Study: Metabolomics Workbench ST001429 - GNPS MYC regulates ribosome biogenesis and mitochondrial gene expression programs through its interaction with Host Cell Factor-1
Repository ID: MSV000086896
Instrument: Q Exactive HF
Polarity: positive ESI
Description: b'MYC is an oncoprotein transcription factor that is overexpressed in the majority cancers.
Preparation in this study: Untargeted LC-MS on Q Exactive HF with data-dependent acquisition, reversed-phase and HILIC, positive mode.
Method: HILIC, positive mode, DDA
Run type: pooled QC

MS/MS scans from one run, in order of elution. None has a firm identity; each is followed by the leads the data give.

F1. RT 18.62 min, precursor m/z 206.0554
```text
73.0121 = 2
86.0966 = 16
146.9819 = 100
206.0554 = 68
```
Mass differences fit C3H9N to 146.9819. [M+Na]+ of C5H14NO4P; best candidate, uncertain: Phosphocholine, C[N+](C)(C)CCOP(=O)([O-])O. Class: Organic phosphonic acids and derivatives.
Candidates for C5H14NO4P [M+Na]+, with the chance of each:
- Phosphocholine, C[N+](C)(C)CCOP(=O)([O-])O 0.68
- not listed 0.32

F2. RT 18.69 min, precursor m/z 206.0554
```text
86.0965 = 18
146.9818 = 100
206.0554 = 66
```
Mass differences fit C3H9N to 146.9818. [M+Na]+ of C5H14NO4P; best candidate, uncertain: Phosphocholine, C[N+](C)(C)CCOP(=O)([O-])O. Class: Organic phosphonic acids and derivatives.
Candidates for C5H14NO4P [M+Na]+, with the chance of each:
- Phosphocholine, C[N+](C)(C)CCOP(=O)([O-])O 0.62
- not listed 0.38

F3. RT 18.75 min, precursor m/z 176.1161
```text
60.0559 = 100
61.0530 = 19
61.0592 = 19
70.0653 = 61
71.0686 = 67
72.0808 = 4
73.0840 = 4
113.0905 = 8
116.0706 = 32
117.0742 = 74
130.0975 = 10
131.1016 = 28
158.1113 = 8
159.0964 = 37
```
Fragments with one fitting formula: 130.0975 C5H12N3O+, 116.0706 C5H10NO2+, 70.0653 C4H8N+. No confident formula. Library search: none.

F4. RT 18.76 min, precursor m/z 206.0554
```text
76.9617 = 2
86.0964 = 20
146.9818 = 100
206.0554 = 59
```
Mass differences fit C3H9N to 146.9818. Likely Phosphocholine, C[N+](C)(C)CCOP(=O)([O-])O (C5H14NO4P, [M+Na]+).
Candidates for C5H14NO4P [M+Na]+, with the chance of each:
- Phosphocholine, C[N+](C)(C)CCOP(=O)([O-])O 0.86
- not listed 0.14

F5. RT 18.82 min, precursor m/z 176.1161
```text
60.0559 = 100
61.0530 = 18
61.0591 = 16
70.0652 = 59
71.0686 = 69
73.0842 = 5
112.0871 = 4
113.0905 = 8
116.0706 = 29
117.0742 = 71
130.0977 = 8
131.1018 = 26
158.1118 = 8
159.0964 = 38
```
Fragments with one fitting formula: 130.0977 C5H12N3O+, 116.0706 C5H10NO2+, 70.0652 C4H8N+. No confident formula. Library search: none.

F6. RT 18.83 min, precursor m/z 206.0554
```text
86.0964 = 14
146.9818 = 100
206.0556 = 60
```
Mass differences fit C3H9N to 146.9818. Likely Phosphocholine, C[N+](C)(C)CCOP(=O)([O-])O (C5H14NO4P, [M+Na]+).
Candidates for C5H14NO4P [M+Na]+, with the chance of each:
- Phosphocholine, C[N+](C)(C)CCOP(=O)([O-])O 0.82
- not listed 0.18

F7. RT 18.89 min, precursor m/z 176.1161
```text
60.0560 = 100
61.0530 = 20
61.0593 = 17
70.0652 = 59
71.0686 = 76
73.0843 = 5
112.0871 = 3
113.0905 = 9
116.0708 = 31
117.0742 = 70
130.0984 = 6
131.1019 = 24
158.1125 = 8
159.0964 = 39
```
Fragments with one fitting formula: 116.0708 C5H10NO2+, 70.0652 C4H8N+. No confident formula. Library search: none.

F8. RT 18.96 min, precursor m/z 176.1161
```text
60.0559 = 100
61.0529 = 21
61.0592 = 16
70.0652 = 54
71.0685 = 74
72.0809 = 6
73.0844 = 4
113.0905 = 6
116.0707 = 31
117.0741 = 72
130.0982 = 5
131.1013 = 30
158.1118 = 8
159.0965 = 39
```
Fragments with one fitting formula: 116.0707 C5H10NO2+, 72.0809 C4H10N+, 70.0652 C4H8N+. No confident formula. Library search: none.

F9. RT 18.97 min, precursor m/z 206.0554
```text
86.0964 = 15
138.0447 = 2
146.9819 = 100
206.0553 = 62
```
Mass differences fit C3H9N to 146.9819. [M+Na]+ of C5H14NO4P; best candidate, uncertain: Phosphocholine, C[N+](C)(C)CCOP(=O)([O-])O. Class: Organic phosphonic acids and derivatives.
Candidates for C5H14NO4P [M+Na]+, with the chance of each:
- Phosphocholine, C[N+](C)(C)CCOP(=O)([O-])O 0.62
- not listed 0.38

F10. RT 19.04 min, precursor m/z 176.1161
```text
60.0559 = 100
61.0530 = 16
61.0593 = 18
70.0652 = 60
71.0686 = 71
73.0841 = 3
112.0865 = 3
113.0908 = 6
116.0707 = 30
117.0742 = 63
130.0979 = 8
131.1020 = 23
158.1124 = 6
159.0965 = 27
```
Fragments with one fitting formula: 130.0979 C5H12N3O+, 116.0707 C5H10NO2+, 70.0652 C4H8N+. No confident formula. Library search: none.

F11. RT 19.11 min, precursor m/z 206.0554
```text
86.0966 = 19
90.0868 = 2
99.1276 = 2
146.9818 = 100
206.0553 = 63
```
Mass differences fit C3H9N to 146.9818. [M+Na]+ of C5H14NO4P; best candidate, uncertain: Phosphocholine, C[N+](C)(C)CCOP(=O)([O-])O. Class: Organic phosphonic acids and derivatives.
Candidates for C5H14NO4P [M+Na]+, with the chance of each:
- Phosphocholine, C[N+](C)(C)CCOP(=O)([O-])O 0.68
- not listed 0.32

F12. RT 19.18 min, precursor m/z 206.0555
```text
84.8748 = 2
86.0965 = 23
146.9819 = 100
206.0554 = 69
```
Mass differences fit C3H9N to 146.9819. [M+Na]+ of C5H14NO4P; best candidate, uncertain: Phosphocholine, C[N+](C)(C)CCOP(=O)([O-])O.
Candidates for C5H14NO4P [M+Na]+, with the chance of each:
- Phosphocholine, C[N+](C)(C)CCOP(=O)([O-])O 0.68
- not listed 0.32

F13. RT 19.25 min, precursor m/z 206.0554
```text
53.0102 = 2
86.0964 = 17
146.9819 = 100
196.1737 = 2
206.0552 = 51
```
Mass differences fit C3H9N to 146.9819. [M+Na]+ of C5H14NO4P; best candidate, uncertain: Phosphocholine, C[N+](C)(C)CCOP(=O)([O-])O.
Candidates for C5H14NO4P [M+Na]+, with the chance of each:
- Phosphocholine, C[N+](C)(C)CCOP(=O)([O-])O 0.57
- not listed 0.43

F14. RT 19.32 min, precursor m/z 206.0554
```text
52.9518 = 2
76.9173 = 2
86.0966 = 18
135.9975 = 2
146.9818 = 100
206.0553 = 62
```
Mass differences fit C3H9N to 146.9818. [M+Na]+ of C5H14NO4P; best candidate, uncertain: Phosphocholine, C[N+](C)(C)CCOP(=O)([O-])O. Class: Organic phosphoric acids and derivatives.
Candidates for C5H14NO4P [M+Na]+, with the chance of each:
- Phosphocholine, C[N+](C)(C)CCOP(=O)([O-])O 0.57
- not listed 0.43

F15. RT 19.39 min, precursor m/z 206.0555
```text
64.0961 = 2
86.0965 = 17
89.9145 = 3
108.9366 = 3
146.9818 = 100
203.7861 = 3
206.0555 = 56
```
Mass differences fit C3H9N to 146.9818. [M+Na]+ of C5H14NO4P; best candidate, uncertain: Phosphocholine, C[N+](C)(C)CCOP(=O)([O-])O. Class: Organic phosphonic acids and derivatives.
Candidates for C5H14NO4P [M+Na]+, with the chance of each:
- Phosphocholine, C[N+](C)(C)CCOP(=O)([O-])O 0.62
- [(1R)-1-hydroxy-2-(trimethylamino)ethyl]phosphonate, C[N+](C)(C)CC(O)P(=O)([O-])O 0.03
- not listed 0.35

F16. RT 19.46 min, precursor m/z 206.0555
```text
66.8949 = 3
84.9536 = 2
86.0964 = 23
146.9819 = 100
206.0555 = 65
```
Mass differences fit C3H9N to 146.9819. Likely Phosphocholine, C[N+](C)(C)CCOP(=O)([O-])O (C5H14NO4P, [M+Na]+). Class: Organic phosphonic acids and derivatives.
Candidates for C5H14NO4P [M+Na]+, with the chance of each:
- Phosphocholine, C[N+](C)(C)CCOP(=O)([O-])O 0.86
- [(1R)-1-hydroxy-2-(trimethylamino)ethyl]phosphonate, C[N+](C)(C)CC(O)P(=O)([O-])O 0.04
- not listed 0.10

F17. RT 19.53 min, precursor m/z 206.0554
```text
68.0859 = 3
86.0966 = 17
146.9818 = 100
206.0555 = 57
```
Mass differences fit C3H9N to 146.9818. [M+Na]+ of C5H14NO4P; best candidate, uncertain: Phosphocholine, C[N+](C)(C)CCOP(=O)([O-])O. Class: Organic phosphonic acids and derivatives.
Candidates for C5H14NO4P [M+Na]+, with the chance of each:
- Phosphocholine, C[N+](C)(C)CCOP(=O)([O-])O 0.68
- not listed 0.32

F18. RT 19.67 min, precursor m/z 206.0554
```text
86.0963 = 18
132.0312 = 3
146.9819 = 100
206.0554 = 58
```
Mass differences fit C3H9N to 146.9819. Likely Phosphocholine, C[N+](C)(C)CCOP(=O)([O-])O (C5H14NO4P, [M+Na]+). Class: Organic phosphonic acids and derivatives.
Candidates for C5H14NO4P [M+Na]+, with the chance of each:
- Phosphocholine, C[N+](C)(C)CCOP(=O)([O-])O 0.77
- [(1R)-1-hydroxy-2-(trimethylamino)ethyl]phosphonate, C[N+](C)(C)CC(O)P(=O)([O-])O 0.03
- not listed 0.20

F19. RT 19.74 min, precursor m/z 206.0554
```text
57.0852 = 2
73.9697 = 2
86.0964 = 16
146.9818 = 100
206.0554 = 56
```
Mass differences fit C3H9N to 146.9818. [M+Na]+ of C5H14NO4P; best candidate, uncertain: Phosphocholine, C[N+](C)(C)CCOP(=O)([O-])O. Class: Organic phosphonic acids and derivatives.
Candidates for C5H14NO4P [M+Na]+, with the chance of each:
- Phosphocholine, C[N+](C)(C)CCOP(=O)([O-])O 0.68
- not listed 0.32

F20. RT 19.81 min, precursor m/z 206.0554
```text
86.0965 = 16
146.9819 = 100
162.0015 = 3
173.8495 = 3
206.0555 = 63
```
Mass differences fit C3H9N to 146.9819. [M+Na]+ of C5H14NO4P; best candidate, uncertain: Phosphocholine, C[N+](C)(C)CCOP(=O)([O-])O. Class: Organic phosphonic acids and derivatives.
Candidates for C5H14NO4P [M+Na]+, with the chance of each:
- Phosphocholine, C[N+](C)(C)CCOP(=O)([O-])O 0.68
- not listed 0.32

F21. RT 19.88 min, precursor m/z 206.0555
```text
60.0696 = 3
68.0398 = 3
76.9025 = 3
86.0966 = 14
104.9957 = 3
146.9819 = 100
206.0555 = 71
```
Mass differences fit C3H9N to 146.9819. [M+Na]+ of C5H14NO4P; best candidate, uncertain: Phosphocholine, C[N+](C)(C)CCOP(=O)([O-])O. Class: Organic phosphonic acids and derivatives.
Candidates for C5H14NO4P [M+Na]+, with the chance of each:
- Phosphocholine, C[N+](C)(C)CCOP(=O)([O-])O 0.62
- not listed 0.38

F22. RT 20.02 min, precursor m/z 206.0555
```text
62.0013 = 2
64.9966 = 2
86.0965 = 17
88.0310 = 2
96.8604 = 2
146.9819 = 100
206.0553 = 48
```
Mass differences fit C3H9N to 146.9819. [M+Na]+ of C5H14NO4P; best candidate, uncertain: Phosphocholine, C[N+](C)(C)CCOP(=O)([O-])O. Class: Organic phosphonic acids and derivatives.
Candidates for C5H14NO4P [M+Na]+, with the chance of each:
- Phosphocholine, C[N+](C)(C)CCOP(=O)([O-])O 0.62
- not listed 0.38

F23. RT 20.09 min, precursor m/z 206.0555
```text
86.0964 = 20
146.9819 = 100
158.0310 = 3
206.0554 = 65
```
Mass differences fit C3H9N to 146.9819. [M+Na]+ of C5H14NO4P; best candidate, uncertain: Phosphocholine, C[N+](C)(C)CCOP(=O)([O-])O. Class: Organic phosphonic acids and derivatives.
Candidates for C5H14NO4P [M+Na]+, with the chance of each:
- Phosphocholine, C[N+](C)(C)CCOP(=O)([O-])O 0.68
- [(1R)-1-hydroxy-2-(trimethylamino)ethyl]phosphonate, C[N+](C)(C)CC(O)P(=O)([O-])O 0.03
- not listed 0.29

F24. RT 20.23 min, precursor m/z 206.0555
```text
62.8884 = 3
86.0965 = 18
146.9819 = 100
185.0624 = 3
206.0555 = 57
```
Mass differences fit C3H9N to 146.9819. [M+Na]+ of C5H14NO4P; best candidate, uncertain: Phosphocholine, C[N+](C)(C)CCOP(=O)([O-])O. Class: Organic phosphonic acids and derivatives.
Candidates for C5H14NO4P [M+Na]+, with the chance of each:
- Phosphocholine, C[N+](C)(C)CCOP(=O)([O-])O 0.68
- not listed 0.32

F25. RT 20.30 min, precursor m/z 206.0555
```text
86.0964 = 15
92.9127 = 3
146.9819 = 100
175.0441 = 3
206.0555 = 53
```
Mass differences fit C3H9N to 146.9819. [M+Na]+ of C5H14NO4P; best candidate, uncertain: Phosphocholine, C[N+](C)(C)CCOP(=O)([O-])O. Class: Organic phosphonic acids and derivatives.
Candidates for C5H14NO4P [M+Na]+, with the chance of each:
- Phosphocholine, C[N+](C)(C)CCOP(=O)([O-])O 0.68
- not listed 0.32

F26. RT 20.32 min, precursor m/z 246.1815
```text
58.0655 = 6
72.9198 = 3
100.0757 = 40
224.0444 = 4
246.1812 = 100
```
Ion C11H24N3O3+, likely [M+H]+ of C11H23N3O3; structure open.

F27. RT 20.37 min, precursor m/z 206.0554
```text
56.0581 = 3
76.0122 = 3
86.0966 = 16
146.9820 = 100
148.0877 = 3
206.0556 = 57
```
Mass differences fit C3H9N to 146.9820. [M+Na]+ of C5H14NO4P; probably Phosphocholine, C[N+](C)(C)CCOP(=O)([O-])O or a near isomer.
Candidates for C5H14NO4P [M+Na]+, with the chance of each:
- Phosphocholine, C[N+](C)(C)CCOP(=O)([O-])O 0.41
- not listed 0.59

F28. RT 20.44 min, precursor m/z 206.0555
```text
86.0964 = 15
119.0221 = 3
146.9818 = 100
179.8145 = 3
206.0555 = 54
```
Mass differences fit C3H9N to 146.9818. [M+Na]+ of C5H14NO4P; best candidate, uncertain: Phosphocholine, C[N+](C)(C)CCOP(=O)([O-])O. Class: Organic phosphonic acids and derivatives.
Candidates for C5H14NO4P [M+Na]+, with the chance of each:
- Phosphocholine, C[N+](C)(C)CCOP(=O)([O-])O 0.68
- [(1R)-1-hydroxy-2-(trimethylamino)ethyl]phosphonate, C[N+](C)(C)CC(O)P(=O)([O-])O 0.03
- not listed 0.29

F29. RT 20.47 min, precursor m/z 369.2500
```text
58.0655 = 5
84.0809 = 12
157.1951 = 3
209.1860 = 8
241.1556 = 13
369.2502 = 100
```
Ion formula probably C18H33N4O4+.
Candidates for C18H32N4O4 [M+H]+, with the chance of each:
- CCOC(=O)C1CCCN1C(=O)C1CCCN1C(=O)C(N)CCCCN (in silico) 0.11
- not listed 0.89
